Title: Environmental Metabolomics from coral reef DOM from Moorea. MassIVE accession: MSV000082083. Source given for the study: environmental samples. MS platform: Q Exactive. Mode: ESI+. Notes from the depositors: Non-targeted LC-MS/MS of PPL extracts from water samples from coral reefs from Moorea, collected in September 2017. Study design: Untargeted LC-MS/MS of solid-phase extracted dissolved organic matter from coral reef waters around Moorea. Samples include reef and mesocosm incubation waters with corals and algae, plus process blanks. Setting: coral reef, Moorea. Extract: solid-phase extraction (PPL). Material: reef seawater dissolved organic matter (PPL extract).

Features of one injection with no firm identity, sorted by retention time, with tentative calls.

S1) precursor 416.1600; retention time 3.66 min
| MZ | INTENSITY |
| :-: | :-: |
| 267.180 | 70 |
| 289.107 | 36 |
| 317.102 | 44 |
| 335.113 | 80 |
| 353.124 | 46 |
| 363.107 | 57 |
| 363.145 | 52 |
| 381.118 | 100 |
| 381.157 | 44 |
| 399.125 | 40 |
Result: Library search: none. No confident formula.

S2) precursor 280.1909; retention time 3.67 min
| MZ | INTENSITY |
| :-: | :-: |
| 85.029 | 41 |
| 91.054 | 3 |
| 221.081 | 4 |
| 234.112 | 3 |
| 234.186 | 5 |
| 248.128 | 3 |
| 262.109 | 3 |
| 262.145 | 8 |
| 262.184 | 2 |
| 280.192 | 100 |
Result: Ion formula probably C16H26NO3+. Confidence 0.55.
Peak assignments: 85.029 C4H5O2+; 91.054 C7H7+; 234.186 C15H24NO+ loss of CH2O2; 280.192 C16H26NO3+ (precursor)

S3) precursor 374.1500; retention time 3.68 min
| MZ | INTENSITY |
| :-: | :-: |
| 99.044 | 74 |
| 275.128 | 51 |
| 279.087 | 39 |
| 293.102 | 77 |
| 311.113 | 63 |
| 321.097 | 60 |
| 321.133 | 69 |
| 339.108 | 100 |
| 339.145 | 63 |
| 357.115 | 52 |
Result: Likely calcium adduct ion: CaC15H28NO7+. Confidence 0.87.

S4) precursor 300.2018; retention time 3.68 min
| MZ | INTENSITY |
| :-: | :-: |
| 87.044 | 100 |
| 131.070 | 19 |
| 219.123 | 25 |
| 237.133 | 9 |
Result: [M+NH4]+ of C12H26O7; best candidate, uncertain: Hexaethylene glycol, OCCOCCOCCOCCOCCOCCO. Confidence 0.61.
Peak assignments: 87.044 C4H7O2+; 131.070 C6H11O3+; 219.123 C10H19O5+ loss of C2H11NO2; 237.133 C10H21O6+ loss of C2H9NO
Candidates for C12H26O7 [M+NH4]+, with the chance of each: Hexaethylene glycol, OCCOCCOCCOCCOCCOCCO 61%; none of these 39%

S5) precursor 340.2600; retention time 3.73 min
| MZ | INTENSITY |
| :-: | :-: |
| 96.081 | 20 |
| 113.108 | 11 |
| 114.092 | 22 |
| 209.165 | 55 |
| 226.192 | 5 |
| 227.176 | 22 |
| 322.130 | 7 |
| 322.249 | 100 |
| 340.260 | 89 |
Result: [M+H]+ of C18H33N3O3; best candidate, uncertain: O=C1CCCCCNC(=O)CCCCCNC(=O)CCCCCN1. Likely class: Lactams. Confidence 0.69.
Peak assignments: 96.081 C6H10N+; 113.108 C6H13N2+; 114.092 C6H12NO+; 209.165 C12H21N2O+; 226.192 C12H24N3O+; 227.176 C12H23N2O2+; 322.249 C18H32N3O2+ loss of H2O; 340.260 C18H34N3O3+ (precursor)
Candidates, with the chance of each: O=C1CCCCCNC(=O)CCCCCNC(=O)CCCCCN1 as [M+H]+ 69%; 6-[6-(6-aminohexanoylamino)hexanoylamino]hexanoic acid, NCCCCCC(=O)NCCCCCC(=O)NCCCCCC(=O)O as [M+H-H2O]+ 3%; none of these 28%

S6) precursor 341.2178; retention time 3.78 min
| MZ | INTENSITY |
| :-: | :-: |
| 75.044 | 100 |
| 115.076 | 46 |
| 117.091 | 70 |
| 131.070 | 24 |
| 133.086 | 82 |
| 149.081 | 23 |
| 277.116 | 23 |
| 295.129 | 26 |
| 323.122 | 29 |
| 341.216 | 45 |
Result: Ion C15H33O8+, likely [M+H]+ of C15H32O8; structure open. Confidence 0.86.
Peak assignments: 75.044 C3H7O2+; 115.076 C6H11O2+; 117.091 C6H13O2+; 131.070 C6H11O3+; 133.086 C6H13O3+; 149.081 C6H13O4+; 341.216 C15H33O8+ (precursor)

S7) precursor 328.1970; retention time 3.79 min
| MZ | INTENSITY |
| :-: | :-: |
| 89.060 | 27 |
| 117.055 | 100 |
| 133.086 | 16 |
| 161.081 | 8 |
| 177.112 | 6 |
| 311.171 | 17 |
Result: [M+NH4]+ of C13H26O8, probably COC(=O)COCCOCCOCCOCCOCCO. Likely class: Carboxylic acids and derivatives. Confidence 0.73.
Peak assignments: 89.060 C4H9O2+; 117.055 C5H9O3+; 133.086 C6H13O3+; 161.081 C7H13O4+; 177.112 C8H17O4+; 311.171 C13H27O8+ loss of NH3
Candidates for C13H26O8 [M+NH4]+, with the chance of each: COC(=O)COCCOCCOCCOCCOCCO 73%; none of these 27%

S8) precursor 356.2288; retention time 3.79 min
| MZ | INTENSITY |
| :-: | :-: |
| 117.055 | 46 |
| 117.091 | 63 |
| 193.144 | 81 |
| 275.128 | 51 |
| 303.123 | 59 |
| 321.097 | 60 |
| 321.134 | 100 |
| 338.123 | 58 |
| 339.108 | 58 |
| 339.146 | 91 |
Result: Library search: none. No confident formula. Fragments with one fitting formula: 117.091 C6H13O2+, 117.055 C5H9O3+.

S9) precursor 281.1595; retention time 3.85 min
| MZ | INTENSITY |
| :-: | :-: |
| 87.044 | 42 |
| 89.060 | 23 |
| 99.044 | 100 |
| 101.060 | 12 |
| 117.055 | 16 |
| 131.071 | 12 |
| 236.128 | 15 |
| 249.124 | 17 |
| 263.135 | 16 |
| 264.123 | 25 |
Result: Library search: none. Formula candidates: C12H25O7+ (64% of fragment height). Fragments with one fitting formula: 131.071 C6H11O3+, 117.055 C5H9O3+, 101.060 C5H9O2+, 89.060 C4H9O2+, 87.044 C4H7O2+. Possible markers: 89.060 (polyethylene glycol unit).

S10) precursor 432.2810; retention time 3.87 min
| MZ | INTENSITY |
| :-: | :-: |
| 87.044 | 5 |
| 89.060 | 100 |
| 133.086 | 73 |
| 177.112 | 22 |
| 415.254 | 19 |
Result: [M+NH4]+ of C18H38O10, probably Nonaethylene glycol, OCCOCCOCCOCCOCCOCCOCCOCCOCCO. Likely class: Organooxygen compounds. Confidence 0.88.
Peak assignments: 87.044 C4H7O2+; 89.060 C4H9O2+; 133.086 C6H13O3+; 177.112 C8H17O4+; 415.254 C18H39O10+ loss of NH3
Candidates for C18H38O10 [M+NH4]+, with the chance of each: Nonaethylene glycol, OCCOCCOCCOCCOCCOCCOCCOCCOCCO 88%; none of these 12%

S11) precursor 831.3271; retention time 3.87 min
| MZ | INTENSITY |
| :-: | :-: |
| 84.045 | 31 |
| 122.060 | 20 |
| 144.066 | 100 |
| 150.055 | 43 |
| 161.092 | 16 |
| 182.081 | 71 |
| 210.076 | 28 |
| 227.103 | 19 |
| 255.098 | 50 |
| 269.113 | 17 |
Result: Ion formula probably C34H51N6O18+. Confidence 0.52.
Peak assignments: 84.045 C4H6NO+; 122.060 C7H8NO+; 144.066 C6H10NO3+; 150.055 C8H8NO2+; 161.092 C6H13N2O3+; 182.081 C9H12NO3+; 210.076 C10H12NO4+; 227.103 C10H15N2O4+; 255.098 C11H15N2O5+; 269.113 C12H17N2O5+

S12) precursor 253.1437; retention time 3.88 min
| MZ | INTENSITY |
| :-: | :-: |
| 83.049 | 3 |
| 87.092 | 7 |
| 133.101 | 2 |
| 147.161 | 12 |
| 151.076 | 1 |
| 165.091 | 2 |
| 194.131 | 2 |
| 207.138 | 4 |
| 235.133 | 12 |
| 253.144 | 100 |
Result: Ion C14H21O4+, likely [M+H]+ of C14H20O4; structure open. Confidence 0.91.
Peak assignments: 83.049 C5H7O+; 133.101 C10H13+; 151.076 C9H11O2+; 165.091 C10H13O2+ loss of C4H8O2; 207.138 C13H19O2+ loss of CH2O2; 235.133 C14H19O3+ loss of H2O; 253.144 C14H21O4+ (precursor)

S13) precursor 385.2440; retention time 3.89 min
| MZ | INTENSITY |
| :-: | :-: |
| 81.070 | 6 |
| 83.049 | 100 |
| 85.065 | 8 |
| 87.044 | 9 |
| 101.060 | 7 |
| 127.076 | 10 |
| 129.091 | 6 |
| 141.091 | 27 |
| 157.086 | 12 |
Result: Ion C17H37O9+, likely [M+H]+ of C17H36O9; structure open. Confidence 0.81.
Peak assignments: 81.070 C6H9+; 83.049 C5H7O+; 85.065 C5H9O+; 87.044 C4H7O2+; 101.060 C5H9O2+; 127.076 C7H11O2+; 129.091 C7H13O2+; 141.091 C8H13O2+; 157.086 C8H13O3+

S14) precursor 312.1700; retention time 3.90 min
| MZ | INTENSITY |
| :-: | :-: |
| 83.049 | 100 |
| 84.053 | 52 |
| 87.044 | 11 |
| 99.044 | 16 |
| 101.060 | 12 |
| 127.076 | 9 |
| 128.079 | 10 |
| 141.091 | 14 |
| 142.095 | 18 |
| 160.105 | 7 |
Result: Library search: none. No confident formula. Fragments with one fitting formula: 141.091 C8H13O2+, 127.076 C7H11O2+, 101.060 C5H9O2+, 99.044 C5H7O2+, 87.044 C4H7O2+, 83.049 C5H7O+.

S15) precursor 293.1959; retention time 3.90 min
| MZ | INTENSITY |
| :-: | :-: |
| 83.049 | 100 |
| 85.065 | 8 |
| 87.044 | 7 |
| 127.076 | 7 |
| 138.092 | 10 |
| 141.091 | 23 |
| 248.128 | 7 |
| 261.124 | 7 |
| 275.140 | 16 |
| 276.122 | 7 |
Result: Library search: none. Formula candidates: C14H29O6+ (49% of fragment height). If right, neutral C14H28O6, [M+H]+. If C14H29O6+: fragments: 141.091 C8H13O2+, 127.076 C7H11O2+, 87.044 C4H7O2+, 85.065 C5H9O+, 83.049 C5H7O+.

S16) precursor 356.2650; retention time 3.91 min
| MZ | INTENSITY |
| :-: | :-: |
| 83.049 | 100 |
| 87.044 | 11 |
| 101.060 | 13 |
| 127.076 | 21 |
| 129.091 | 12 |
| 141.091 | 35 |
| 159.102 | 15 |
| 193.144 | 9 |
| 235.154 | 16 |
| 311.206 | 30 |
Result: Ion C16H38NO7+, likely [M+NH4]+ of C16H34O7; structure open. Confidence 0.79.
Peak assignments: 83.049 C5H7O+; 87.044 C4H7O2+; 101.060 C5H9O2+; 127.076 C7H11O2+; 129.091 C7H13O2+; 141.091 C8H13O2+; 159.102 C8H15O3+; 193.144 C9H21O4+; 311.206 C14H31O7+ loss of C2H7N

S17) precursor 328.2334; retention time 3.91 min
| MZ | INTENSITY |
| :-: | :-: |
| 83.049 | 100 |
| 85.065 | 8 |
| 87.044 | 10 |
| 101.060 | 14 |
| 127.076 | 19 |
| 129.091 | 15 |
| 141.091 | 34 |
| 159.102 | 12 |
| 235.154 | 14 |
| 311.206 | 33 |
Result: Tentatively CC(O)COCC(CO)(COCC(C)O)COCC(C)O or a related isomer (C14H30O7, [M+NH4]+). Confidence 0.51.
Peak assignments: 83.049 C5H7O+; 85.065 C5H9O+; 87.044 C4H7O2+; 101.060 C5H9O2+; 127.076 C7H11O2+; 129.091 C7H13O2+; 141.091 C8H13O2+; 159.102 C8H15O3+; 235.154 C11H23O5+ loss of C3H11NO2; 311.206 C14H31O7+ loss of NH3
Candidates for C14H30O7 [M+NH4]+, with the chance of each: CC(O)COCC(CO)(COCC(C)O)COCC(C)O 27%; OCCCOCC(CO)(COCCCO)COCCCO 4%; none of these 69%

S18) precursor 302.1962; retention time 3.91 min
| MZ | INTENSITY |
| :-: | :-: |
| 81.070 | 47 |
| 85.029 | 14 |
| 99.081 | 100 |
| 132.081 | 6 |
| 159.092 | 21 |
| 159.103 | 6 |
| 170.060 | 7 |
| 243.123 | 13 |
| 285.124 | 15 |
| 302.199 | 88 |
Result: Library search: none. Formula candidates: C15H28NO5+ (72% of fragment height). Precursor loses C3H9N to 243.123. Fragments with one fitting formula: 99.081 C6H11O+, 85.029 C4H5O2+, 81.070 C6H9+.

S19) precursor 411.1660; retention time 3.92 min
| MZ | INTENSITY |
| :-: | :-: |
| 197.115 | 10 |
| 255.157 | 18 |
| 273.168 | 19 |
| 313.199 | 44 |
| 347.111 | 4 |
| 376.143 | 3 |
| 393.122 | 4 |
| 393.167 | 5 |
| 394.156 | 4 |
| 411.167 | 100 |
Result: Ion formula probably C15H32NaO9S+. Confidence 0.65.
Peak assignments: 197.115 C9H18NaO3+; 255.157 C12H24NaO4+; 273.168 C12H26NaO5+; 313.199 C15H30NaO5+ loss of H2O4S; 411.167 C15H32NaO9S+ (precursor)

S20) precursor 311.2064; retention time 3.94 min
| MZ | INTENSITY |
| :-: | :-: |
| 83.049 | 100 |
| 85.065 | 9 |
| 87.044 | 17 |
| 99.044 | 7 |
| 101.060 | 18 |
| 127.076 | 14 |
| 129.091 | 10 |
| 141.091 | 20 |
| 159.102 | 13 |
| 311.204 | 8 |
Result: Ion C14H31O7+, likely [M+H]+ of C14H30O7; structure open. A better scan would help confirm this. Confidence 0.91.
Peak assignments: 83.049 C5H7O+; 85.065 C5H9O+; 87.044 C4H7O2+; 99.044 C5H7O2+; 101.060 C5H9O2+; 127.076 C7H11O2+; 129.091 C7H13O2+; 141.091 C8H13O2+; 159.102 C8H15O3+; 311.204 C14H31O7+ (precursor)

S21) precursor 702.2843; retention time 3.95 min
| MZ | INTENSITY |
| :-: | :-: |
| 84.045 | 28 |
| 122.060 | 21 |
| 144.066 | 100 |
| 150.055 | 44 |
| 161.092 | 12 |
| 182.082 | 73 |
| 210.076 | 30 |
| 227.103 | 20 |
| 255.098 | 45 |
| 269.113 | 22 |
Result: Ion formula probably C29H44N5O15+. Confidence 0.75.
Peak assignments: 84.045 C4H6NO+; 122.060 C7H8NO+; 144.066 C6H10NO3+; 150.055 C8H8NO2+; 161.092 C6H13N2O3+; 182.082 C9H12NO3+; 210.076 C10H12NO4+; 227.103 C10H15N2O4+; 255.098 C11H15N2O5+; 269.113 C12H17N2O5+

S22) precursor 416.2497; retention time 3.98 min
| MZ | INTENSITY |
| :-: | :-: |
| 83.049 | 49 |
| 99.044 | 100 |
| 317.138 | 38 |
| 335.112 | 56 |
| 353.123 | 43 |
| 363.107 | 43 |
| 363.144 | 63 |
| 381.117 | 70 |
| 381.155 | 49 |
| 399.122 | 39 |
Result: Ion C17H38NO10+, likely [M+NH4]+ of C17H34O10; structure open. Some main peaks are unassigned, so the spectrum may be mixed.

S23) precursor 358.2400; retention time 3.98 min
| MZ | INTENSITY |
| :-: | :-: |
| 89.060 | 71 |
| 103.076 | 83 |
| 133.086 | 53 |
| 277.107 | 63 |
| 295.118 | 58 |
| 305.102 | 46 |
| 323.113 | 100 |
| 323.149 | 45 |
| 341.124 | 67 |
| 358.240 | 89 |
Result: Likely calcium adduct ion: CaC18H38O4+. Confidence 0.55.

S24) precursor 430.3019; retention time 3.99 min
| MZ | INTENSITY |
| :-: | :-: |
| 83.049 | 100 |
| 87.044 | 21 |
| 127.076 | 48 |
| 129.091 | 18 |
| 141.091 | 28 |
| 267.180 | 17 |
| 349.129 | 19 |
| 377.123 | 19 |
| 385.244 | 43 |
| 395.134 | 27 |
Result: Ion formula probably C19H44NO9+. Confidence 0.65.
Peak assignments: 83.049 C5H7O+; 87.044 C4H7O2+; 127.076 C7H11O2+; 129.091 C7H13O2+; 141.091 C8H13O2+; 267.180 C12H27O6+; 385.244 C17H37O9+ loss of C2H7N

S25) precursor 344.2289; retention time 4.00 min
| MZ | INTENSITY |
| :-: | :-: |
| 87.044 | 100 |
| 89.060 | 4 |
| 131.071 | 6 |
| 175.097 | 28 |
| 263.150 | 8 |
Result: [M+NH4]+ of C14H30O8; best candidate, uncertain: heptaethylene glycol, OCCOCCOCCOCCOCCOCCOCCO. Confidence 0.69.
Peak assignments: 87.044 C4H7O2+; 89.060 C4H9O2+; 131.071 C6H11O3+; 175.097 C8H15O4+; 263.150 C12H23O6+ loss of C2H11NO2
Candidates for C14H30O8 [M+NH4]+, with the chance of each: heptaethylene glycol, OCCOCCOCCOCCOCCOCCOCCO 69%; none of these 31%

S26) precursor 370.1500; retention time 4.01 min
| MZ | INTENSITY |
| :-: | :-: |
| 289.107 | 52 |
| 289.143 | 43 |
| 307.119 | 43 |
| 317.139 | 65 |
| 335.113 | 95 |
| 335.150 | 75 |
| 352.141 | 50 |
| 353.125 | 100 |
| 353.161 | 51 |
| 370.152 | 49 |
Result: Composition C17H24NO8+; not identified further.

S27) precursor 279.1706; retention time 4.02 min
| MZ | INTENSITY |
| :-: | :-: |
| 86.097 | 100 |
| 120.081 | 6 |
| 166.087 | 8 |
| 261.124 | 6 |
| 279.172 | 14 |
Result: Tentatively H-Leu-Phe-OH, CC(C)CC(N)C(=O)NC(Cc1ccccc1)C(=O)O or a related isomer (C15H22N2O3, [M+H]+). Likely class: Carboxylic acids and derivatives. Confidence 0.58.
Peak assignments: 86.097 C5H12N+; 120.081 C8H10N+; 166.087 C9H12NO2+; 279.172 C15H23N2O3+ (precursor)
Candidates for C15H22N2O3 [M+H]+, with the chance of each: H-Leu-Phe-OH, CC(C)CC(N)C(=O)NC(Cc1ccccc1)C(=O)O 22%; H-Ile-Phe, CCC(C)C(N)C(=O)NC(Cc1ccccc1)C(=O)O 7%; none of these 71%

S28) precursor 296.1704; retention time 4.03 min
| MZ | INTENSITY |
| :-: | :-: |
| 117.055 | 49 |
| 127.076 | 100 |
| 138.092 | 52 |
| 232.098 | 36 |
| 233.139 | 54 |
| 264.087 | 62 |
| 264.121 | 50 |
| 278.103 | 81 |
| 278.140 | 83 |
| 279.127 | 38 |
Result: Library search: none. No confident formula. Fragments with one fitting formula: 117.055 C5H9O3+.

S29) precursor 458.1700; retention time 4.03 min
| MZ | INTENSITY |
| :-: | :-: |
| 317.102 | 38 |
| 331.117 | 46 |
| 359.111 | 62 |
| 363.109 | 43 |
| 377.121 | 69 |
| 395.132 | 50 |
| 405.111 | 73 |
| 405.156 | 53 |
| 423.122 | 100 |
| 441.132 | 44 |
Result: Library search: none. No confident formula.

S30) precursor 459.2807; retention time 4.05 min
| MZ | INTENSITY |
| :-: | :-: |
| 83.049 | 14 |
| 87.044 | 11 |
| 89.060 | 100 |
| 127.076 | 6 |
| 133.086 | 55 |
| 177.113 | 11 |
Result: [M+H]+ of C20H42O11, probably decaethylene glycol, OCCOCCOCCOCCOCCOCCOCCOCCOCCOCCO. Likely class: Organooxygen compounds. Confidence 0.89.
Peak assignments: 83.049 C5H7O+; 87.044 C4H7O2+; 89.060 C4H9O2+; 127.076 C7H11O2+; 133.086 C6H13O3+; 177.113 C8H17O4+
Candidates for C20H42O11 [M+H]+, with the chance of each: decaethylene glycol, OCCOCCOCCOCCOCCOCCOCCOCCOCCOCCO 89%; none of these 11%

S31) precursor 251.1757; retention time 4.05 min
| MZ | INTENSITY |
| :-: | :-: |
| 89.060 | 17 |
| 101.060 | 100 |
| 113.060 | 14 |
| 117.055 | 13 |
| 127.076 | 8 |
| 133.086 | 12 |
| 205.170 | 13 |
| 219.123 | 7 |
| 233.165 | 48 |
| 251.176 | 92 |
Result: Ion C14H23N2O2+, likely [M+H]+ of C14H22N2O2; structure open. Confidence 0.71.
Peak assignments: 101.060 C5H9O2+; 113.060 C6H9O2+; 127.076 C7H11O2+; 205.170 C13H21N2+ loss of CH2O2; 233.165 C14H21N2O+ loss of H2O; 251.176 C14H23N2O2+ (precursor)
Candidates for C14H22N2O2 [M+H]+, with the chance of each: CC(C)(Cc1ncc(C2CCCCC2)[nH]1)C(=O)O 28%; none of these 72%

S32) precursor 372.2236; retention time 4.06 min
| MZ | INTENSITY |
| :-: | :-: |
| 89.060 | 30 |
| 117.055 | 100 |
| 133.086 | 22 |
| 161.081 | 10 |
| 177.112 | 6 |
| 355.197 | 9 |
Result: [M+NH4]+ of C15H30O9, probably COC(=O)COCCOCCOCCOCCOCCOCCO. Likely class: Carboxylic acids and derivatives. Confidence 0.73.
Peak assignments: 89.060 C4H9O2+; 117.055 C5H9O3+; 133.086 C6H13O3+; 161.081 C7H13O4+; 177.112 C8H17O4+; 355.197 C15H31O9+ loss of NH3
Candidates for C15H30O9 [M+NH4]+, with the chance of each: COC(=O)COCCOCCOCCOCCOCCOCCO 73%; O=C(O)CCOCCOCCOCCOCCOCCOCCO 5%; none of these 22%

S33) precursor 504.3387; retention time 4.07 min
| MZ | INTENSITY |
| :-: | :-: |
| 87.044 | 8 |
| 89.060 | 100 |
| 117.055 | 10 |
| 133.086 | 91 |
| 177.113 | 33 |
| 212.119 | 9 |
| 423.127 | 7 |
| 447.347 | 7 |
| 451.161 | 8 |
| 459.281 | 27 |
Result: [M+NH4]+ of C22H46O11; best candidate, uncertain: CCOCCOCCOCCOCCOCCOCCOCCOCCOCCOCCO. Likely class: Organooxygen compounds. Confidence 0.60.
Peak assignments: 87.044 C4H7O2+; 89.060 C4H9O2+; 117.055 C5H9O3+; 133.086 C6H13O3+; 177.113 C8H17O4+; 459.281 C20H43O11+ loss of C2H7N
Candidates for C22H46O11 [M+NH4]+, with the chance of each: CCOCCOCCOCCOCCOCCOCCOCCOCCOCCOCCO 60%; OCCOCCOCCOCCOCCCCOCCOCCOCCOCCOCCO 3%; none of these 37%

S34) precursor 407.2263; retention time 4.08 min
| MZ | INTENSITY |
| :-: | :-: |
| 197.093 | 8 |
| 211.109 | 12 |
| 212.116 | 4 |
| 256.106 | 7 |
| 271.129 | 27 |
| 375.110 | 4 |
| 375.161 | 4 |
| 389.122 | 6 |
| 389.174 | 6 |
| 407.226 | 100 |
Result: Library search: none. No confident formula.
